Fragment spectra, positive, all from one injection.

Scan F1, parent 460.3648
mz=111.081 | rel=6
mz=113.060 | rel=9 | assignment=C6H9O2+
mz=119.086 | rel=18 | assignment=C9H11+
mz=121.101 | rel=6
mz=123.081 | rel=20 | assignment=C8H11O+
mz=169.086 | rel=8
mz=253.221 | rel=17
mz=374.315 | rel=8
mz=383.306 | rel=72 | assignment=C25H39N2O+ loss of CH7N3O
mz=384.310 | rel=13
mz=399.311 | rel=9
mz=401.317 | rel=221 | assignment=C25H41N2O2+ loss of CH5N3
mz=402.321 | rel=31
mz=425.328 | rel=78 | assignment=C26H41N4O+ loss of H2O + NH3
mz=426.331 | rel=11
mz=443.339 | rel=159 | assignment=C26H43N4O2+ loss of NH3
mz=444.342 | rel=32
mz=460.365 | rel=1000 | assignment=C26H46N5O2+ precursor
Annotation?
Tentative composition C26H46N5O2+. RT = 420 s

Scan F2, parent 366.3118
mz=306.280 | rel=1000 | assignment=C20H36NO+ loss of CH4N2O
mz=307.283 | rel=143
mz=366.312 | rel=825 | assignment=C21H40N3O2+ precursor
Annotation?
Likely formula C21H39N3O2 ([M+H]+, ion C21H40N3O2+). RT = 421 s.
Structure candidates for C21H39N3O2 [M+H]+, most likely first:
- C=C(CCC(C)C)C1CCC(C)(O)C2CCC(O)(CCNC(=N)N)C2C1 (in silico) (0.08)
- 2-[2-(carbamoylamino)ethenyl]octadec-9-enamide, CCCCCCCCC=CCCCCCCC(C=CNC(N)=O)C(N)=O (0.03)
- other (0.89)

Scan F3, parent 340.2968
mz=109.065 | rel=12
mz=109.101 | rel=15 | assignment=C8H13+
mz=111.080 | rel=19 | assignment=C7H11O+
mz=111.117 | rel=12
mz=121.101 | rel=11
mz=123.042 | rel=11
mz=123.080 | rel=21 | assignment=C8H11O+
mz=125.060 | rel=11
mz=128.082 | rel=44 | assignment=C5H10N3O+
mz=146.093 | rel=21 | assignment=C5H12N3O2+
mz=169.086 | rel=12
mz=209.079 | rel=20
mz=254.228 | rel=11
mz=280.264 | rel=344 | assignment=C18H34NO+ loss of CH4N2O
mz=281.268 | rel=36
mz=282.280 | rel=14
mz=295.227 | rel=20
mz=340.297 | rel=1000 | assignment=C19H38N3O2+ precursor
Best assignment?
Tentative composition C19H38N3O2+. A better scan would help confirm this. RT = 421 s

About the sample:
Organism or sample type: Pseudomonas sp. GV077
Instrument: Q Exactive
Study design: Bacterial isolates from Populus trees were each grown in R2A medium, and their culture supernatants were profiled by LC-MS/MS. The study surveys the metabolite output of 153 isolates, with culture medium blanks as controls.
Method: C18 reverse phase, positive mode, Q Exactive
Strain: Pseudomonas sp. GV077
Extract: methanol-water (1:1)
Medium: R2A
Material: culture supernatant
Title: Populus trees 153 microbial isolates
Accession: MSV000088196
